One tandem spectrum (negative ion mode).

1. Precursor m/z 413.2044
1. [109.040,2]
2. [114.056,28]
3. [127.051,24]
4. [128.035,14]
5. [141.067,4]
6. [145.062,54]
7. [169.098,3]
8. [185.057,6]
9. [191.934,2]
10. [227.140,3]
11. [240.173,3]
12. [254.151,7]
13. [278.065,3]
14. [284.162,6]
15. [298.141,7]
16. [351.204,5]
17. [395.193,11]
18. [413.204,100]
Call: Likely formula C18H30N4O7 ([M-H]-, ion C18H29N4O7-). It comes off at 5.6 min. Collision energy 30.
Peak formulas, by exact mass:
- 413.204 precursor
- 395.193 C18H27N4O6- loss of H2O
- 351.204 C17H27N4O4- loss of CH2O3
- 298.141 C13H20N3O5-
- 254.151 C12H20N3O3-
- 227.140 C11H19N2O3-
- 185.057 C7H9N2O4-
- 169.098 C8H13N2O2-
- 145.062 C5H9N2O3-
- 141.067 C6H9N2O2-
- 128.035 C5H6NO3-
- 127.051 C5H7N2O2-
- 114.056 C5H8NO2-

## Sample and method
Mass spectrometer: Thermo Scientific Q Exactive Plus
